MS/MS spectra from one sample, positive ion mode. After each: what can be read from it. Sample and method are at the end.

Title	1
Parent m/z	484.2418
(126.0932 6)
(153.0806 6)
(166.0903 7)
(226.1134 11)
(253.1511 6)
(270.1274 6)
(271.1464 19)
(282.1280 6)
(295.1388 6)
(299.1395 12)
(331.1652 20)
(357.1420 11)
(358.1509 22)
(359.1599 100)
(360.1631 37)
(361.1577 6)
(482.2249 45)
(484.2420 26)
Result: Likely formula C26H33N3O6 ([M+H]+, ion C26H34N3O6+). This scan alone may not settle the call. RT = 234 s

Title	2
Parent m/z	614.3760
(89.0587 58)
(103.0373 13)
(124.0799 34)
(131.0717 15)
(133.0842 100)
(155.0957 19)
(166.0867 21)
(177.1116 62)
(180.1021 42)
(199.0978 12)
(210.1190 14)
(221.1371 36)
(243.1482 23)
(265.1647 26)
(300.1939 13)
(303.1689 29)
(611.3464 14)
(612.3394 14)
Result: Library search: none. No formula scored well. Small ions: 89.0587 C4H9O2+. Possible markers: 89.0587 (polyethylene glycol unit). RT = 235 s

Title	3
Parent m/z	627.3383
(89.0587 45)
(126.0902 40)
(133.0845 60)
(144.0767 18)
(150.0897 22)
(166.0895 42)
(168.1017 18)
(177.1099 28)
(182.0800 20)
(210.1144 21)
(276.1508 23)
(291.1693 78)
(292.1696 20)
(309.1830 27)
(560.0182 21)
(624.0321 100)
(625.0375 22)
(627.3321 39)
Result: Likely formula C33H46N4O8 ([M+H]+, ion C33H47N4O8+). Class: Tetrapyrroles and derivatives. This scan alone may not settle the call. RT = 235 s

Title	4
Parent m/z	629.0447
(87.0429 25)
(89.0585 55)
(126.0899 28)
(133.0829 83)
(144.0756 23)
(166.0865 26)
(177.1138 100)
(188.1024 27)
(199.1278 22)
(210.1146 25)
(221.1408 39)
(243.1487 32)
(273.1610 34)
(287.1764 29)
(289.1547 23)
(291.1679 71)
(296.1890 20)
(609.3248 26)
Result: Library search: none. No formula scored well. Small ions: 144.0756 C5H10N3O2+, 89.0585 C4H9O2+, 87.0429 C4H7O2+. Possible markers: 89.0585 (polyethylene glycol unit). RT = 236 s

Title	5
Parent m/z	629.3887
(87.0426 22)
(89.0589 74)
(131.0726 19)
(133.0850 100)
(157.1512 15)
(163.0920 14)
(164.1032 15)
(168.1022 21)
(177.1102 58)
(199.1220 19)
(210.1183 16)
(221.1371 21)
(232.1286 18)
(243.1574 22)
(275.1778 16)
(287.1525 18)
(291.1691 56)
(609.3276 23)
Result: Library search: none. No formula scored well. Small ions: 89.0589 C4H9O2+. Possible markers: 89.0589 (polyethylene glycol unit). RT = 237 s

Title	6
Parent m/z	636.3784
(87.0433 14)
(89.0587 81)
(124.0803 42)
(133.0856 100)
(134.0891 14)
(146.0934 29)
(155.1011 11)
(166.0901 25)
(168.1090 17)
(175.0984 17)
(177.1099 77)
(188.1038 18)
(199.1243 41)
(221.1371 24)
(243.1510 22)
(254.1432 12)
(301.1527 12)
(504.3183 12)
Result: Best ion formula, uncertain: C27H58NO15+. This spectrum alone may not be enough to confirm it. RT = 237 s.
Ranked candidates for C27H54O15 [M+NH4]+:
- 7% O=C(O)CCOCCOCCOCCOCCOCCOCCOCCOCCOCCOCCOCCOCCO
- 7% COC(=O)COCCOCCOCCOCCOCCOCCOCCOCCOCCOCCOCCOCCO
- 86% other

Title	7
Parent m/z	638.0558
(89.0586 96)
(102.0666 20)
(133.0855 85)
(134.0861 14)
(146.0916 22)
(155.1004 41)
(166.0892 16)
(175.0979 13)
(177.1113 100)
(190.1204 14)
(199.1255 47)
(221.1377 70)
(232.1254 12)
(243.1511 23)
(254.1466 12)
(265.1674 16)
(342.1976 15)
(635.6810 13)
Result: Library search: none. No formula scored well. Small ions: 146.0916 C5H12N3O2+, 133.0855 C6H13O3+, 89.0586 C4H9O2+. Possible markers: 133.0855 (polyethylene glycol unit), 89.0586 (polyethylene glycol unit). RT = 238 s

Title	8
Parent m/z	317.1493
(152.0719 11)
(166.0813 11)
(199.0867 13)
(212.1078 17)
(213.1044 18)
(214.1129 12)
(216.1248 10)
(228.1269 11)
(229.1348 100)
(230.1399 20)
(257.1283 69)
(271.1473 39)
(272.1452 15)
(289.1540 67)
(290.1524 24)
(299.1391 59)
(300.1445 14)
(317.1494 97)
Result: Likely formula C17H20N2O4 ([M+H]+, ion C17H21N2O4+). RT = 239 s

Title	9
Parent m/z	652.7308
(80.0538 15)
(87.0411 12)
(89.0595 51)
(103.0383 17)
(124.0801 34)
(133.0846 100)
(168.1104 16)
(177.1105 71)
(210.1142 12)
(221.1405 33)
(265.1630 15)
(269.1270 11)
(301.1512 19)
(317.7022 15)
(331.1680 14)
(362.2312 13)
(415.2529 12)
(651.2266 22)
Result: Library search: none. No formula scored well. Small ions: 103.0383 C4H7O3+, 89.0595 C4H9O2+. Possible markers: 89.0595 (polyethylene glycol unit). RT = 239 s

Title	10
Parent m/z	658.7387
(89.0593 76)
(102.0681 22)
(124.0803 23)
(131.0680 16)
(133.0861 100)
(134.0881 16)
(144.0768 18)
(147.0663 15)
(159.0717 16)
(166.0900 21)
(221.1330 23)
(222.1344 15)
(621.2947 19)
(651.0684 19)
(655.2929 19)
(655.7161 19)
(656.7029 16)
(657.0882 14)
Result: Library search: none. No formula scored well. Small ions: 133.0861 C6H13O3+, 89.0593 C4H9O2+. Possible markers: 133.0861 (polyethylene glycol unit), 89.0593 (polyethylene glycol unit). RT = 239 s

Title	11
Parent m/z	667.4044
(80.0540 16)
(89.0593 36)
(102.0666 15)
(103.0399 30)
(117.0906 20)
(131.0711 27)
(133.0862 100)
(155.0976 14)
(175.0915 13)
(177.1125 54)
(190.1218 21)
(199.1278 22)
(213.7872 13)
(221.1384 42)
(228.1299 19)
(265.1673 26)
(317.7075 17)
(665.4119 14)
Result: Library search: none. No formula scored well. Small ions: 117.0906 C6H13O2+, 89.0593 C4H9O2+. Possible markers: 89.0593 (polyethylene glycol unit). RT = 240 s

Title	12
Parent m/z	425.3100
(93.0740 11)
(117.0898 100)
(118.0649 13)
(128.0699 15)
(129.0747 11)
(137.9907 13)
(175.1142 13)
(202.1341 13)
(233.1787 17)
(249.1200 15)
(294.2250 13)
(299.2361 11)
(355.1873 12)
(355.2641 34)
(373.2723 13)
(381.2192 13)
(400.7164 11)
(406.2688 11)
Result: [M+H]+ of C21H44O8; best candidate, uncertain: PPG (7), CC(O)COC(C)COC(C)COC(C)COC(C)COC(C)COC(C)CO. RT = 241 s

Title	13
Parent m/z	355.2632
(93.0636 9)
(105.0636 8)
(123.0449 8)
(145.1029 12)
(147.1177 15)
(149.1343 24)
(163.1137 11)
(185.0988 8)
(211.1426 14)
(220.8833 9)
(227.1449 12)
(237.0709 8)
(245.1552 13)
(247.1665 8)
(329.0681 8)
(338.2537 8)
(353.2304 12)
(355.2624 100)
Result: Composition C24H35O2+; not identified further. This scan alone may not settle the call. RT = 242 s

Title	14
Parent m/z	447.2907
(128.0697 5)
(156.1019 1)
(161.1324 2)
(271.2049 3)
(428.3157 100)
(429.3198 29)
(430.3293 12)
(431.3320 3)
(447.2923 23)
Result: Best ion formula, uncertain: C21H44NaO8+. This ion alone may not settle the call. Some main peaks are unassigned, so the spectrum may be mixed. RT = 243 s

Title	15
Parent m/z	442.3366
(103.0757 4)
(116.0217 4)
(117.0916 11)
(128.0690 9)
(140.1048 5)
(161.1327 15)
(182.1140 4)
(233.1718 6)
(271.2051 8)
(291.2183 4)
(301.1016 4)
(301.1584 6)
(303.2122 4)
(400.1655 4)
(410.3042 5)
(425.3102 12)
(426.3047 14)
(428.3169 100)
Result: Best ion formula, uncertain: C21H48NO8+. This scan alone may not settle the call. Some main peaks are unassigned, so the spectrum may be mixed. RT = 243 s

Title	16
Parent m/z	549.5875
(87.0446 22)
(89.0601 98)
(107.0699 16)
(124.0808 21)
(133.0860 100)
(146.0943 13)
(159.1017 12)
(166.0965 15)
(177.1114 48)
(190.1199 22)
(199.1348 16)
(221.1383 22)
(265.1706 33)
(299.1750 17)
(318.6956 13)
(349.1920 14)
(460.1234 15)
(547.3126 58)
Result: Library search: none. No formula scored well. Small ions: 166.0965 C8H12N3O+, 133.0860 C6H13O3+, 107.0699 C4H11O3+. Possible markers: 133.0860 (polyethylene glycol unit). RT = 243 s

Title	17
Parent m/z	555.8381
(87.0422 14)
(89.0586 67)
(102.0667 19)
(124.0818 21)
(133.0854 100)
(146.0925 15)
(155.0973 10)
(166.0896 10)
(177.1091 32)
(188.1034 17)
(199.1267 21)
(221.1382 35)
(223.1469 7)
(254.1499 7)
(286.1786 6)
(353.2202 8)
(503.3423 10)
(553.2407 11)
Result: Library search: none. No formula scored well. Small ions: 133.0854 C6H13O3+, 89.0586 C4H9O2+. Possible markers: 133.0854 (polyethylene glycol unit), 89.0586 (polyethylene glycol unit). RT = 244 s

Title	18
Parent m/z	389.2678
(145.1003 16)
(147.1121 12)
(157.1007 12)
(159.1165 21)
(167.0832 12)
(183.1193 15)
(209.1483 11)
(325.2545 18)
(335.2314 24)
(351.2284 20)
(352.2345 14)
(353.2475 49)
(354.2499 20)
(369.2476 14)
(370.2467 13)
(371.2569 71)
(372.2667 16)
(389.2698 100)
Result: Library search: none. No formula scored well. Precursor loses H2O to 371.2569. Small ions: 159.1165 C12H15+, 157.1007 C12H13+, 147.1121 C6H15N2O2+, 145.1003 C11H13+. RT = 245 s

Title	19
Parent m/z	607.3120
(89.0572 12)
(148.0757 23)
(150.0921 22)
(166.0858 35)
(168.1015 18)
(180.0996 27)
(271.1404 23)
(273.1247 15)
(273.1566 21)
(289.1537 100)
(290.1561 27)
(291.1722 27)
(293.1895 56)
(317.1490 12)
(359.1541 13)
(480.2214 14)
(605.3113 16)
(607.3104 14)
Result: Best ion formula, uncertain: C33H43N4O7+. Class: Tetrapyrroles and derivatives. RT = 245 s

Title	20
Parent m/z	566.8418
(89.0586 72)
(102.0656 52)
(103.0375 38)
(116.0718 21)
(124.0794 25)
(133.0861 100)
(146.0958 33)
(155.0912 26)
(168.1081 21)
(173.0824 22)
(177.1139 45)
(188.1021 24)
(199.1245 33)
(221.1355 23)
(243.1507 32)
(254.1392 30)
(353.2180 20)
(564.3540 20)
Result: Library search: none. No formula scored well. Small ions: 155.0912 C6H11N4O+, 146.0958 C10H12N+, 133.0861 C6H13O3+, 102.0656 C3H8N3O+, 89.0586 C4H9O2+. Possible markers: 133.0861 (polyethylene glycol unit), 89.0586 (polyethylene glycol unit). RT = 245 s

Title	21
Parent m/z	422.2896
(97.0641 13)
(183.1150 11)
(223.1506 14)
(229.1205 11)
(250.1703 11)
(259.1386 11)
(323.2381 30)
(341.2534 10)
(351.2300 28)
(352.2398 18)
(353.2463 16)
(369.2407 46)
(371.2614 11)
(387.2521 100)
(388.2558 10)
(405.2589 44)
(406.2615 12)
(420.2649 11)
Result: Tentatively 3a-7,12-diketo-cholanic-acid, CC(CCC(=O)O)C1CCC2C3C(=O)CC4CC(O)CCC4(C)C3CC(=O)C12C or a related isomer (C24H36O5, [M+NH4]+). Class: Steroids and steroid derivatives. RT = 247 s.
Ranked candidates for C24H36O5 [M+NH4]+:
- 14% 3alpha-Hydroxy-1,7-dioxo-5beta-cholan-24-oic Acid, CC(CCC(=O)O)C1CCC2C3C(=O)CC4CC(O)CC(=O)C4(C)C3CCC12C
- 11% 3a-7,12-diketo-cholanic-acid, CC(CCC(=O)O)C1CCC2C3C(=O)CC4CC(O)CCC4(C)C3CC(=O)C12C
- 4% 2beta,3beta-Dihydroxy-6-oxo-5alpha-chol-7-en-24-oic acid, CC(CCC(=O)O)C1CCC2C3=CC(=O)C4CC(O)C(O)CC4(C)C3CCC21C
- 71% other

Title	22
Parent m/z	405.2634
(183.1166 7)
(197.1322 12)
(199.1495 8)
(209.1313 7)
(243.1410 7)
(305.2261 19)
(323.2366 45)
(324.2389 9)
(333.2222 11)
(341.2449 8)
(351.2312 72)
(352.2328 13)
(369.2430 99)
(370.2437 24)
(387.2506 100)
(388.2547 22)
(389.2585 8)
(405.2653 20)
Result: Likely formula C24H36O5 ([M+H]+, ion C24H37O5+). Class: Steroids and steroid derivatives. RT = 247 s.
Ranked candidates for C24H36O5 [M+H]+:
- 19% 7beta-hydroxy-3,12-dioxo-5beta-cholan-24-oate, CC(CCC(=O)O)C1CCC2C3C(O)CC4CC(=O)CCC4(C)C3CC(=O)C12C
- 5% 3alpha-Hydroxy-1,7-dioxo-5beta-cholan-24-oic Acid, CC(CCC(=O)O)C1CCC2C3C(=O)CC4CC(O)CC(=O)C4(C)C3CCC12C
- 5% 6,7-diketolithocholic acid, CC(CCC(=O)O)C1CCC2C3C(=O)C(=O)C4CC(O)CCC4(C)C3CCC12C
- 3% 2beta,3beta-Dihydroxy-6-oxo-5alpha-chol-7-en-24-oic acid, CC(CCC(=O)O)C1CCC2C3=CC(=O)C4CC(O)C(O)CC4(C)C3CCC21C
- 68% other

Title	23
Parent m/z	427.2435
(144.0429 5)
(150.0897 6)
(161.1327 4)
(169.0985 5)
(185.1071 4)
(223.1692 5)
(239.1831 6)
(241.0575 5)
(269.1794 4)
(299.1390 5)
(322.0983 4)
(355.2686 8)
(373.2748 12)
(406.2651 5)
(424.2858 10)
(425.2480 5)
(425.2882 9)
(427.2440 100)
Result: Best ion formula, uncertain: C24H36NaO5+. This scan alone may not settle the call. RT = 248 s

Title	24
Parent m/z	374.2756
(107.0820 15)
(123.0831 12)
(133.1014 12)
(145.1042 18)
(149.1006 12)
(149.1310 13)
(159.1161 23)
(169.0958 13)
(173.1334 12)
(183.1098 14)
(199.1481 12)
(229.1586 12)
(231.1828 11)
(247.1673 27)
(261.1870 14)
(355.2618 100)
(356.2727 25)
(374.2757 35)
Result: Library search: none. No formula scored well. Small ions: 159.1161 C12H15+, 149.1310 C11H17+. RT = 248 s

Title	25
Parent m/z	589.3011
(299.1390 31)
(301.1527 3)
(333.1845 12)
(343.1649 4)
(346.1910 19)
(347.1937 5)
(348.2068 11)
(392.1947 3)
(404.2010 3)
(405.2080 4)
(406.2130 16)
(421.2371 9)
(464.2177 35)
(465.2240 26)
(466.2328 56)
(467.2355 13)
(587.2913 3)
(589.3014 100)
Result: Likely formula C33H40N4O6 ([M+H]+, ion C33H41N4O6+). Class: Tetrapyrroles and derivatives. RT = 249 s.
Ranked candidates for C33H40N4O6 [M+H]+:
- 13% CC=C1C(=CC2=NC(=Cc3[nH]c(CC4NC(=O)C(CC)=C4C)c(C)c3CCC(=O)O)C(CCC(=O)O)=C2C)NC(=O)C1C (in silico)
- 87% other

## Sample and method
Species: Homo sapiens
MS platform: maXis impact HD
Material: stool (fecal swab)
Extract: 90% ethanol-water
Method: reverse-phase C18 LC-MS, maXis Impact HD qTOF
Title: American Gut Phase 1 - Metabolomics
Tags: human, stool, fecal, metabolome
Accession: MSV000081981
